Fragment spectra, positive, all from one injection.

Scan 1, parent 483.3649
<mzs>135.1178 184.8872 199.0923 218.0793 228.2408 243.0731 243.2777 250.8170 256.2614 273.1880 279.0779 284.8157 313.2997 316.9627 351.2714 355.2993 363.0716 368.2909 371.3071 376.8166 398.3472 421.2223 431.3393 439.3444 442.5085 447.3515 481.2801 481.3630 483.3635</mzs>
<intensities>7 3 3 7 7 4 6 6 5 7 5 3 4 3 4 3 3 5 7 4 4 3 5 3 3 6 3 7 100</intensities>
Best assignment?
Best ion formula, uncertain: C26H52NaO6+. Another ion of the same compound would help confirm this. Elutes at 9.6 min.

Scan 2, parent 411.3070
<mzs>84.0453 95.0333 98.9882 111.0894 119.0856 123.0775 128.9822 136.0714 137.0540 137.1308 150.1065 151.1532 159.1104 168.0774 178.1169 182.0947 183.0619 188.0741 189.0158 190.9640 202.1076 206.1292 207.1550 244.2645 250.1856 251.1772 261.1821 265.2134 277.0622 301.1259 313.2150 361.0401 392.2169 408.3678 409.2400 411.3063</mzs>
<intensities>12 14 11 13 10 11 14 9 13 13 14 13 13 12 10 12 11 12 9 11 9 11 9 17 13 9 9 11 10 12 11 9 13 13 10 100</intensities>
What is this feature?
Best ion formula, uncertain: C22H44NaO5+. Another ion of the same compound would help confirm this. Elutes at 9.0 min.

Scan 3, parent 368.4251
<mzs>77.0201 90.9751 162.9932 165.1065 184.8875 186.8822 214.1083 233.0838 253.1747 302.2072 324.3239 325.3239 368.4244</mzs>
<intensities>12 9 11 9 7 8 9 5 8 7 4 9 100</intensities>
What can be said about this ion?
Best ion formula, uncertain: C25H54N+. A better scan would help confirm this. Elutes at 11.4 min.

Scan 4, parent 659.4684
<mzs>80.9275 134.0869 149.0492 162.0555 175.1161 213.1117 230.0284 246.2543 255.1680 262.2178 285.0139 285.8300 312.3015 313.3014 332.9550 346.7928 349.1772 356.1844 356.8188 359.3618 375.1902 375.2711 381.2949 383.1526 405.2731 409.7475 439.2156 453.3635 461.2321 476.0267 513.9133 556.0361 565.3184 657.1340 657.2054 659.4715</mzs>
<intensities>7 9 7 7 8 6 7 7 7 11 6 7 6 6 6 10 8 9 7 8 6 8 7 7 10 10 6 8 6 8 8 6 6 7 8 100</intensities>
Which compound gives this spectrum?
Best ion formula, uncertain: C34H68NaO10+. Another ion of the same compound would help confirm this. Elutes at 9.5 min.

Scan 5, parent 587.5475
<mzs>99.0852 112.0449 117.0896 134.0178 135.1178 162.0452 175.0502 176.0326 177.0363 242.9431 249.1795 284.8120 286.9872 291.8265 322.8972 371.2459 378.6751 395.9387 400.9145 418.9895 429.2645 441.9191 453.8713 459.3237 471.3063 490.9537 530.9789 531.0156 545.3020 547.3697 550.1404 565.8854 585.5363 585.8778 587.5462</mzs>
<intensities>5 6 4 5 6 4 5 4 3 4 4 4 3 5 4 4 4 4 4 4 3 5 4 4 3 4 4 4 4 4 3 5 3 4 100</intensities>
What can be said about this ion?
Best ion formula, uncertain: C36H72N2NaO2+. Another ion of the same compound would help confirm this. Elutes at 10.8 min.

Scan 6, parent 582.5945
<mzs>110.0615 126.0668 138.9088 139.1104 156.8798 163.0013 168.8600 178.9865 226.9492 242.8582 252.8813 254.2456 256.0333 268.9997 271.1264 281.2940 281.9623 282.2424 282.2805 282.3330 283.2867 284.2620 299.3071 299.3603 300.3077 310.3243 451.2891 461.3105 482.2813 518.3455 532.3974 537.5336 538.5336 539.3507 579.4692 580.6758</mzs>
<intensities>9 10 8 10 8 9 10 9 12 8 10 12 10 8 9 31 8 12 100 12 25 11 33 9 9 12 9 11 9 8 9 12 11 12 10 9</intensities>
<annotation>"" "" "" "C9H15O+" "" "" "" "" "" "" "" "C16H32NO+" "" "" "" "C18H37N2+" "" "C17H32NO2+" "C18H36NO+" "" "" "" "C18H39N2O+" "" "" "" "" "" "" "" "" "C34H69N2O2+ loss of C2H7N" "" "" "" ""</annotation>
Identity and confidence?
Best ion formula, uncertain: C36H76N3O2+. Another ion of the same compound would help confirm this. Confidence 0.89. Elutes at 10.5 min.

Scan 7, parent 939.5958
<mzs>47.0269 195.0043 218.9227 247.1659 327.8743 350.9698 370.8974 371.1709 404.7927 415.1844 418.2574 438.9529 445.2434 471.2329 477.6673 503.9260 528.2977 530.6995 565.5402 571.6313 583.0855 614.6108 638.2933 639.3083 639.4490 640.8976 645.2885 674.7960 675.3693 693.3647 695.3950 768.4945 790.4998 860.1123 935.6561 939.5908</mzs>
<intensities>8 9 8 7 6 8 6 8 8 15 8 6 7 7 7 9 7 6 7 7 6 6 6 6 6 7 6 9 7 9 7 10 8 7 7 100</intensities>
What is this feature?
Best ion formula, uncertain: C56H84NaO10+. Another ion of the same compound would help confirm this. Elutes at 10.1 min.

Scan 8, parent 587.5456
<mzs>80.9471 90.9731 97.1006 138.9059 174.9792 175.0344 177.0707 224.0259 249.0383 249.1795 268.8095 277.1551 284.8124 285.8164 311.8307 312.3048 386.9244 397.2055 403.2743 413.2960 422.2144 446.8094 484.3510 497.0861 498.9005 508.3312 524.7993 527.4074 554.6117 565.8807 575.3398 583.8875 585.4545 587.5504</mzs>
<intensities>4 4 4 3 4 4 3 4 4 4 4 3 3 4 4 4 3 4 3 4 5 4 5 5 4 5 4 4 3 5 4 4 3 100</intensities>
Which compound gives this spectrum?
Best ion formula, uncertain: C36H72N2NaO2+. Another ion of the same compound would help confirm this. Elutes at 10.3 min.

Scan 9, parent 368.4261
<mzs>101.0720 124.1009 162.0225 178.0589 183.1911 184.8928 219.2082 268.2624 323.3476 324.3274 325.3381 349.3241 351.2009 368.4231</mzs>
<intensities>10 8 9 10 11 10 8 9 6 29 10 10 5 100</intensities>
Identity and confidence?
Best ion formula, uncertain: C25H54N+. A better scan would help confirm this. Elutes at 9.8 min.

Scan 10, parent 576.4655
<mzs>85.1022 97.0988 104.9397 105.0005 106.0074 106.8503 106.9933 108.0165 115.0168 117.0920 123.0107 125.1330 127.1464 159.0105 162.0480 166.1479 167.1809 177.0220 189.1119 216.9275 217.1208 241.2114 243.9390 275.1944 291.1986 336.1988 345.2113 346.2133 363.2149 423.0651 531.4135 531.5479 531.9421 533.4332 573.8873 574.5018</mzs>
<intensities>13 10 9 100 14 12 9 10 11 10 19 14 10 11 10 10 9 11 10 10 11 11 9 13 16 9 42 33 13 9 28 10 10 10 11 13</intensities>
<annotation>"C6H13+" "" "" "C3H5O2S+" "" "" "" "" "" "C6H13O2+" "C3H7O3S+" "C9H17+" "C9H19+" "C6H7O3S+" "" "" "" "C6H9O4S+" "C9H17O4+" "" "C14H17O2+" "" "" "" "C15H31O3S+" "" "" "" "" "" "" "" "" "" "" ""</annotation>
Best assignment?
Best ion formula, uncertain: C32H66NO5S+. Confidence 0.55. Elutes at 10.9 min.

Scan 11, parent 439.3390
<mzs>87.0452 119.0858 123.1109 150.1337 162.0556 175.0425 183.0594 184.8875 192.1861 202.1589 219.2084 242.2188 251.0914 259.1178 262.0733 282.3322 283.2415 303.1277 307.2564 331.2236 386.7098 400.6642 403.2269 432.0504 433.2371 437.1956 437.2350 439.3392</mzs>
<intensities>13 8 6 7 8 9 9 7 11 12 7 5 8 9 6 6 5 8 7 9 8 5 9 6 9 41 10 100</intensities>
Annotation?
Best ion formula, uncertain: C24H48NaO5+. Another ion of the same compound would help confirm this. Elutes at 9.7 min.

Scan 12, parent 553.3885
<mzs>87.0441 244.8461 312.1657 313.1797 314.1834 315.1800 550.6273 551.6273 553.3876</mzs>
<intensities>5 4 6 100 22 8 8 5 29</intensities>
<annotation>"C4H7O2+" "" "" "C20H25O3+" "" "" "" "" "precursor"</annotation>
Best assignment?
Tentatively vitamin e succinate, Cc1c(C)c2c(c(C)c1OC(=O)CCC(=O)O)CCC(C)(CCCC(C)CCCC(C)CCCC(C)C)O2 or a related isomer (C33H54O5, [M+Na]+). A better scan would help confirm this. Confidence 0.53. Elutes at 10.9 min.
Structure candidates for C33H54O5 [M+Na]+, most likely first: vitamin e succinate, Cc1c(C)c2c(c(C)c1OC(=O)CCC(=O)O)CCC(C)(CCCC(C)CCCC(C)CCCC(C)C)O2 0.53; other 0.47

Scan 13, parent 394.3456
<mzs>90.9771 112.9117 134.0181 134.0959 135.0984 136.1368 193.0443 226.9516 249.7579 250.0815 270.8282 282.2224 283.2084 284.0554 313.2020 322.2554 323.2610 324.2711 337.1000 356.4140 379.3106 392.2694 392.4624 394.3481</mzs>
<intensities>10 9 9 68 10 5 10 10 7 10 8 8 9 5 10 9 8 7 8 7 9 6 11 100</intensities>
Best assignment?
[M+H]+ of C28H43N; probably DODPA, CC(C)(C)CC(C)(C)c1ccc(Nc2ccc(C(C)(C)CC(C)(C)C)cc2)cc1 or a near isomer. Elutes at 10.6 min.

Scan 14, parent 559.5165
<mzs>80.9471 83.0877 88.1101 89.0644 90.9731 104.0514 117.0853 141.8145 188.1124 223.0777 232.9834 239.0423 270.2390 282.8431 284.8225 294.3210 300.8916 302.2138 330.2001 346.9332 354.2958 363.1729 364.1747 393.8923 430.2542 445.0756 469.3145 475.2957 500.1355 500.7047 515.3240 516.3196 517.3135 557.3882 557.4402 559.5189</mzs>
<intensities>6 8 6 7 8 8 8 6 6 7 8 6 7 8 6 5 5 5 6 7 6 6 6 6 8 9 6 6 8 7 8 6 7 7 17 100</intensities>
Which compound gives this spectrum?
Best ion formula, uncertain: C34H68N2NaO2+. Another ion of the same compound would help confirm this. Elutes at 10.4 min.

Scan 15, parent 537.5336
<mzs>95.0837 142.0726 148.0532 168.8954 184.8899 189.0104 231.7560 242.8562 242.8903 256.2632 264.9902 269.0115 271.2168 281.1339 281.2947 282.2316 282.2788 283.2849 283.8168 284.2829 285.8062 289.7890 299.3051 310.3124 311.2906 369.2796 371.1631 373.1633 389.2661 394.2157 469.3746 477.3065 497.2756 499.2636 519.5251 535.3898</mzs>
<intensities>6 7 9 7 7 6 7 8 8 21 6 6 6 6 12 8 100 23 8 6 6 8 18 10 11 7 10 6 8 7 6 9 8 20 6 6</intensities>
<annotation>"" "" "" "" "" "" "" "" "" "C16H34NO+" "" "" "" "" "C18H37N2+" "" "C18H36NO+" "" "" "" "" "" "C18H39N2O+" "" "" "" "" "" "" "" "" "" "" "" "C34H67N2O+ loss of H2O" ""</annotation>
What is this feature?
Best ion formula, uncertain: C34H69N2O2+. Confidence 0.55. Elutes at 10.5 min.
Structure candidates for C34H68N2O2 [M+H]+, most likely first: N-[2-(hexadecanoylamino)ethyl]hexadecanamide, CCCCCCCCCCCCCCCC(=O)NCCNC(=O)CCCCCCCCCCCCCCC 0.22; 2-hexyl-N-[2-(2-hexyldecanoylamino)ethyl]decanamide, CCCCCCCCC(CCCCCC)C(=O)NCCNC(=O)C(CCCCCC)CCCCCCCC 0.05; other 0.73

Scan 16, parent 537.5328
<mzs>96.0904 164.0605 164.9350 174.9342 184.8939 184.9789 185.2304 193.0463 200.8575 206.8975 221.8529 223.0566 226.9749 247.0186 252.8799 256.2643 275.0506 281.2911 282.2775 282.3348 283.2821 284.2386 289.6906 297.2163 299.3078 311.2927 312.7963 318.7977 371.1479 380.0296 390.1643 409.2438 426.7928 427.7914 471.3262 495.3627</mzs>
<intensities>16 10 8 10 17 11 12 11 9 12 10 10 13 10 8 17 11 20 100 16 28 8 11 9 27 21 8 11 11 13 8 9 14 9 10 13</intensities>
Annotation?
Best ion formula, uncertain: C34H69N2O2+. A better scan would help confirm this. Much of the strong signal is not assigned to this ion. Elutes at 11.0 min.

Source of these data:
MS platform: maXis
Study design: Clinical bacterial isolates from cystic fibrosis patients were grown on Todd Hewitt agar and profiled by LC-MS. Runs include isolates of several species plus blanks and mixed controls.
Run type: blank
Project: CF Strains Todd Hewitt Agar
